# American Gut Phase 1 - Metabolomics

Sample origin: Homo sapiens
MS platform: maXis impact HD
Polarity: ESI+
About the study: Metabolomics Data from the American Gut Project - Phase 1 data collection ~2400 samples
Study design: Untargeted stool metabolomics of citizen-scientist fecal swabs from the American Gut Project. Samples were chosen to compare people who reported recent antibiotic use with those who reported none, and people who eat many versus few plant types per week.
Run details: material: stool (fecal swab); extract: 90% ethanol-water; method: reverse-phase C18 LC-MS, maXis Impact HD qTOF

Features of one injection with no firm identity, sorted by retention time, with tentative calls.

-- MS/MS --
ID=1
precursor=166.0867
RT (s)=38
84.959 169
93.068 42
119.966 41
120.042 27
120.080 999 <C8H10N+ phenylalanine immonium>
123.062 50
124.977 44
125.985 44
142.973 31
143.993 38
147.032 31
149.061 77 <C9H9O2+>
152.018 47
153.041 49
166.086 431 <C9H12NO2+ precursor>
Interpretation: [M+H]+ of C9H11NO2, probably Phenylalanine, NC(Cc1ccccc1)C(=O)O. A better scan would help confirm this.
Possible structures for C9H11NO2 [M+H]+ (probability): Phenylalanine, NC(Cc1ccccc1)C(=O)O 77%; none of these 23%

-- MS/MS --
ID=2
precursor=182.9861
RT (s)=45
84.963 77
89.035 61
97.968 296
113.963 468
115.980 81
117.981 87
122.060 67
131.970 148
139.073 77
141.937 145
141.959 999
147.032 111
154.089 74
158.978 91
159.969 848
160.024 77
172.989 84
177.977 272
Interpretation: Likely inorganic or metal-containing ion.

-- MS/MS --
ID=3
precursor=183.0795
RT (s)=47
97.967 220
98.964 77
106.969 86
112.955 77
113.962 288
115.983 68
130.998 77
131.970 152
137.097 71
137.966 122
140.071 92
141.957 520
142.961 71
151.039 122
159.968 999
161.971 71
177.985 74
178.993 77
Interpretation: No formula scored well. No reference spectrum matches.

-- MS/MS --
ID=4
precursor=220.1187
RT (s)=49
87.103 25
90.055 327 <C3H8NO2+>
98.021 25
100.037 23
111.092 33
124.075 55 <C7H10NO+>
128.975 26
133.058 24
134.960 24
143.090 31
160.094 29
178.121 38
184.096 110 <C9H14NO3+>
196.920 33
202.108 283 <C9H16NO4+>
203.110 44
209.036 35
220.119 999 <C9H18NO5+ precursor>
Interpretation: [M+H]+ of C9H17NO5, probably pantothenic acid, CC(C)(CO)C(O)C(=O)NCCC(=O)O. A better scan would help confirm this.
Possible structures for C9H17NO5 [M+H]+ (probability): pantothenic acid, CC(C)(CO)C(O)C(=O)NCCC(=O)O 87%; none of these 13%

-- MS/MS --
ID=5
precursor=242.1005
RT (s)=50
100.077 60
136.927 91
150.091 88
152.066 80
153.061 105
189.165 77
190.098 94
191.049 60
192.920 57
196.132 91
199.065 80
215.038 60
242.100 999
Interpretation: Tentative composition C9H17NNaO5+. Another ion of the same compound would help confirm this.

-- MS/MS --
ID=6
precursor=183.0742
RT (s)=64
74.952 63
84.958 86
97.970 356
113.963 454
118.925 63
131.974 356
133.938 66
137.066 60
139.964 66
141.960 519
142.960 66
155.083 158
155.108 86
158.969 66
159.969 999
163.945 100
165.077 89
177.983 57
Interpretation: Likely inorganic or metal-containing ion.

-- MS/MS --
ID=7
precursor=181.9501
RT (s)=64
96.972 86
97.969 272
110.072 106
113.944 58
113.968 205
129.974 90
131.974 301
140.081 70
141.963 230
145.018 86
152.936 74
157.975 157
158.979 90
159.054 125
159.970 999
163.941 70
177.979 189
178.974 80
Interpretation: Likely inorganic or metal-containing ion.

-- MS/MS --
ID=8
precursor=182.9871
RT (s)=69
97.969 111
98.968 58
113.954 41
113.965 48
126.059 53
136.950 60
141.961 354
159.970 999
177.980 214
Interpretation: Likely inorganic or metal-containing ion.

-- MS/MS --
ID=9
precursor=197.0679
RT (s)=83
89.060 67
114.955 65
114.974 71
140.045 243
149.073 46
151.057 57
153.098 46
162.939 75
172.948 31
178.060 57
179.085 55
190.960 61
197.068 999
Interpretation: The ion is C7H9N4O3+. A better scan would help confirm this.

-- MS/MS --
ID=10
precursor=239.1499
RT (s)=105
89.059 999 <C4H9O2+ (*CCOCCO)>
90.062 36
133.087 598
151.096 83 <C6H15O4+ (*OCCOCCOCCO)>
151.941 51
162.091 44
174.056 44
175.946 29
177.052 29
177.116 60
178.112 55
180.102 32
183.063 35
186.933 32
195.116 29
201.916 41
232.984 54
239.150 692 <C10H23O6+ precursor>
Interpretation: [M+H]+ of C10H22O6, probably pentaethylene glycol, OCCOCCOCCOCCOCCO. A better scan would help confirm this.
Possible structures for C10H22O6 [M+H]+ (probability): pentaethylene glycol, OCCOCCOCCOCCOCCO 86%; none of these 14%

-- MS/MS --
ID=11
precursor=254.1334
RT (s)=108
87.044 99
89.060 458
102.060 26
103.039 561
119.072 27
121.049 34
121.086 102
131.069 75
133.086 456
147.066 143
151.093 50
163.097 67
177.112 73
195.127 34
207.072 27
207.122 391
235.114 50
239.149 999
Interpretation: By mass alone: 121.086 C5H13O3+, 103.039 C4H7O3+, 89.060 C4H9O2+, 87.044 C4H7O2+. No formula scored well. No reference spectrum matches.

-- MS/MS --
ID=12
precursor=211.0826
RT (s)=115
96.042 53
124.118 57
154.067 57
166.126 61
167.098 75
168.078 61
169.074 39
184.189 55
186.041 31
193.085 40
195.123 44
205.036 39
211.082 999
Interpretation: Tentative composition C8H11N4O3+. A better scan would help confirm this.

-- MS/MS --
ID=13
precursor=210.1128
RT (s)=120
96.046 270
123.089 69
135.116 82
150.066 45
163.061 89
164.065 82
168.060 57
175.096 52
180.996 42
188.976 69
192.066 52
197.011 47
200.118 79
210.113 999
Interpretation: Tentative composition C11H16NO3+. A better scan would help confirm this.

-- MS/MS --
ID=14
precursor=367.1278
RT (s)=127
101.025 38
132.055 44
134.061 33
163.016 34
185.095 38
189.043 118 <C10H7NO3+•>
207.053 132 <C10H9NO4+•>
227.179 38
233.069 110 <C12H11NO4+•>
277.095 174 <C14H15NO5+•>
277.985 41
299.132 52
305.156 35
321.123 999 <C19H17N2O3+>
322.124 60
329.116 43
349.145 45
365.188 75
Interpretation: Tentative composition C20H19N2O5+. A better scan would help confirm this.

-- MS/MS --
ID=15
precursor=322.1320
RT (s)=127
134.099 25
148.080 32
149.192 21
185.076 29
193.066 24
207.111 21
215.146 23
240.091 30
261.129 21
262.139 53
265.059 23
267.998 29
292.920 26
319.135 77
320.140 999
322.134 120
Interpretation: Tentative composition C17H16N5O2+. A better scan would help confirm this. Some main peaks are unassigned, so the spectrum may be mixed.

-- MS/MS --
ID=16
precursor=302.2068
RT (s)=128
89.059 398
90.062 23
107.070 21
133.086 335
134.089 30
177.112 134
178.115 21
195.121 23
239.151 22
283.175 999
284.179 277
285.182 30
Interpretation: Likely magnesium adduct ion: MgC16H31O2Na+.

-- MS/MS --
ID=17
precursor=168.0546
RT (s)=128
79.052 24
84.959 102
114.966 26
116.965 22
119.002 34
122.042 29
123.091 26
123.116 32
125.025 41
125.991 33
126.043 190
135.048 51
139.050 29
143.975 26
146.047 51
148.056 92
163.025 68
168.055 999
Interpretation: Precursor loses C2H2O to 126.043. By mass alone: 139.050 C6H7N2O2+. No formula scored well. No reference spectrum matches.

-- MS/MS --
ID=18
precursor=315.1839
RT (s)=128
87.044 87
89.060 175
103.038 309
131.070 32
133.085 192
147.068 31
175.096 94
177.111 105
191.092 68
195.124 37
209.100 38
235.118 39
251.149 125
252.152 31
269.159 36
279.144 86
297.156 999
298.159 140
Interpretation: Likely magnesium adduct ion: MgC15H31O3S+.

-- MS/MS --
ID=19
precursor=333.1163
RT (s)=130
86.980 13
107.938 10
151.094 11
169.085 11 <C9H13O3+>
182.063 11
203.057 11
207.052 13
212.044 10
227.203 10
236.108 10
237.101 11
264.935 10
265.092 24 <C10H17O8+>
275.110 109 <C10H20NaO7+>
276.111 19
277.090 17
287.176 12
333.115 999 <C12H22NaO9+ precursor>
Interpretation: Tentative composition C12H22NaO9+. A better scan would help confirm this.

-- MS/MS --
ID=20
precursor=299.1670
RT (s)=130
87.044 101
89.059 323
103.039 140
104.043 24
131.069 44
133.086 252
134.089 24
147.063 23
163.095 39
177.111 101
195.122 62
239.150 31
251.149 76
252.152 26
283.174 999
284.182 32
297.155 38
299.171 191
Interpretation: By mass alone: 103.039 C4H7O3+, 89.059 C4H9O2+, 87.044 C4H7O2+. No formula scored well. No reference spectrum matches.

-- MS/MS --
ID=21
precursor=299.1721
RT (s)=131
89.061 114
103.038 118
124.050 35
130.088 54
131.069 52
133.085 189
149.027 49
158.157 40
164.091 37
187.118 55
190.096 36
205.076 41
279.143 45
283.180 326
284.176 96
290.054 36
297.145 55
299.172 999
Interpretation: By mass alone: 124.050 C5H6N3O+. No formula scored well. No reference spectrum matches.

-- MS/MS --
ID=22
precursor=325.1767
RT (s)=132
101.058 67
121.075 29 <C7H9N2+>
127.075 29 <C7H11O2+>
142.016 26
158.978 39
161.106 24
165.102 26 <C9H13N2O+>
186.924 29
207.111 248
211.062 31 <C13H9NO2+•>
220.116 31
225.122 30
261.095 25
269.095 41
277.159 31
295.930 31
311.088 26
325.177 999 <C16H25N2O5+ precursor>
Interpretation: C16H25N2O5+; most likely C16H24N2O5 as [M+H]+. No structure assigned. A better scan would help confirm this.

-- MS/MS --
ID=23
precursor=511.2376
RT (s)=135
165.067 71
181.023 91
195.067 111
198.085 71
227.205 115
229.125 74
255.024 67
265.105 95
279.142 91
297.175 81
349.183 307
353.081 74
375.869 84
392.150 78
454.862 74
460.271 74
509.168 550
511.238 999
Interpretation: Tentative composition C20H40NaO13+. Another ion of the same compound would help confirm this.

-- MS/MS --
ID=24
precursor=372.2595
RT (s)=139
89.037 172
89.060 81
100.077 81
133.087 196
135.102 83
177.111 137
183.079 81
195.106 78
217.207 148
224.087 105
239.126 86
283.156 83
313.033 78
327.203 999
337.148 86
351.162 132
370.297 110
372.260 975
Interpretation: Precursor loses C2H7N to 327.203. By mass alone: 135.102 C6H15O3+, 133.087 C6H13O3+, 100.077 C5H10NO+, 89.060 C4H9O2+. No formula scored well. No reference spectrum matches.

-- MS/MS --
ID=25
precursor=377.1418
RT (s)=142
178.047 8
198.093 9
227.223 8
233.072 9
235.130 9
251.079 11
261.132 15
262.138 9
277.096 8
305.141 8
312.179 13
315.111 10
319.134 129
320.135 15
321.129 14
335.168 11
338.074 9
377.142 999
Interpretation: Tentative composition C14H26NaO10+. A better scan would help confirm this.
